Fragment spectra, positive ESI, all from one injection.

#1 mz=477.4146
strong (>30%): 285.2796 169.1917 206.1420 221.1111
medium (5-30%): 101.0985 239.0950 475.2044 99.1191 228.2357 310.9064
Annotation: Ion formula C27H57O6+; adduct and structure open. A better scan would help confirm this. Some main peaks are unassigned, so the spectrum may be mixed. tR 8.2 min.

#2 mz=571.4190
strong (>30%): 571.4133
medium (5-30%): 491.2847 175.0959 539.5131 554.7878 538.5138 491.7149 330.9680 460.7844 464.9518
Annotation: Ion formula C30H60NaO8+; adduct and structure open. This ion alone may not settle the call. Some main peaks are unassigned, so the spectrum may be mixed. tR 8.2 min.

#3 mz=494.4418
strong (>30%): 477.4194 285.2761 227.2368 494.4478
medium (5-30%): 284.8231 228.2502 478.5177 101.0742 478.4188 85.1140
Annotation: Neutral losses: NH3 to 477.4194. Ion formula probably C27H60NO6+. This ion alone may not settle the call. Some main peaks are unassigned, so the spectrum may be mixed. tR 8.2 min.

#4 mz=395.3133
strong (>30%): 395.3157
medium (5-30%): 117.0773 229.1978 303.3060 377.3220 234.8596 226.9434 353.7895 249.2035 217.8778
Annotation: Ion formula probably C24H43O4+. A better scan would help confirm this. tR 8.2 min.

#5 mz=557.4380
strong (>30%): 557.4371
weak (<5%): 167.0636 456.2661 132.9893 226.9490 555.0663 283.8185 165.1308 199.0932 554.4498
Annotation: Ion formula probably C30H62NaO7+. This ion alone may not settle the call. tR 8.4 min.

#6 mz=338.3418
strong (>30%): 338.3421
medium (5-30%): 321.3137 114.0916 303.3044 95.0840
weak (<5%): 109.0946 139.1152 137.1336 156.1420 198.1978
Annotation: Neutral losses: NH3 to 321.3137, H2O + NH3 to 303.3044. Ion C22H44NO+, likely [M+H]+ of C22H43NO; structure open. (p = 0.79). tR 8.4 min.

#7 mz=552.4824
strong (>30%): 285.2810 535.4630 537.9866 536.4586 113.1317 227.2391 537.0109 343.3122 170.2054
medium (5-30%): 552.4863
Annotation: Ion formula probably C30H66NO7+. A better scan would help confirm this. Some main peaks are unassigned, so the spectrum may be mixed. tR 8.4 min.

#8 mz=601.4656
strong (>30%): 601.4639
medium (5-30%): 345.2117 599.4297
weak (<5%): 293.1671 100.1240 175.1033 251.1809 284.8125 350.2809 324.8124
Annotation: Ion formula probably C32H66NaO8+. This ion alone may not settle the call. tR 8.4 min.

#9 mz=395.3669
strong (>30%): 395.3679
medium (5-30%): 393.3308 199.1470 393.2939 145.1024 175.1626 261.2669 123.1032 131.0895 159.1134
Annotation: Ion formula probably C29H47+. A better scan would help confirm this. tR 8.4 min.

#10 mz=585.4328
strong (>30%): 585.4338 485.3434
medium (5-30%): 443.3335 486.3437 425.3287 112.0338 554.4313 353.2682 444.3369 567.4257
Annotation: Not annotated. tR 8.5 min.

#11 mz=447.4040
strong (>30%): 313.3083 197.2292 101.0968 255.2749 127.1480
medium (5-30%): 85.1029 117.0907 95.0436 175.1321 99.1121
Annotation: Fragments with one fitting formula: 127.1480 C9H19+, 85.1029 C6H13+. tR 8.6 min.

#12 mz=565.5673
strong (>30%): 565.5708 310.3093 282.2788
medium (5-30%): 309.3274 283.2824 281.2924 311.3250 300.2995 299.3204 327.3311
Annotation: Ion formula probably C36H73N2O2+. (p = 0.61). tR 8.6 min.
Possible structures for C36H72N2O2 [M+H]+ (probability): N-[2-(hexadecanoylamino)ethyl]octadecanamide, CCCCCCCCCCCCCCCCCC(=O)NCCNC(=O)CCCCCCCCCCCCCCC (14%); N-[4-(hexadecanoylamino)butyl]hexadecanamide, CCCCCCCCCCCCCCCC(=O)NCCCCNC(=O)CCCCCCCCCCCCCCC (8%); not listed (78%)

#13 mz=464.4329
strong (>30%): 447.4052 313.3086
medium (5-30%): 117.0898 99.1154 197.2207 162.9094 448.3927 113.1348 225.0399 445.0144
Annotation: Neutral losses: NH3 to 447.4052. Ion formula C26H58NO5+; adduct and structure open. A better scan would help confirm this. tR 8.6 min.

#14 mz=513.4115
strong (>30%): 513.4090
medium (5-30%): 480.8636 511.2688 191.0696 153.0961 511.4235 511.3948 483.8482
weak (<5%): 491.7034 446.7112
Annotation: Ion formula C28H58NaO6+; adduct and structure open. This ion alone may not settle the call. tR 8.6 min.

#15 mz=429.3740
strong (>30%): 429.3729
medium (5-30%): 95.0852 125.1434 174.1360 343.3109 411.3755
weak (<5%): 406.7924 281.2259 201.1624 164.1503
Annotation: Ion formula probably C29H49O2+. tR 8.6 min.

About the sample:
Organism: Homo sapiens
Mass spectrometer: maXis
Study design: Skin swabs from healthy women were analysed by LC-MS/MS to study chemical changes on facial skin relevant to a beauty product. Samples come from several skin sites (A and B series, sites 01-03) across panelists and plates, with blanks and a reference personal care product.
This injection: method: C18 reverse phase, ESI positive, maXis; extract: ethanol-water 1:1; material: facial skin swab; clinical group: healthy
Data set: Shiseido skin samples
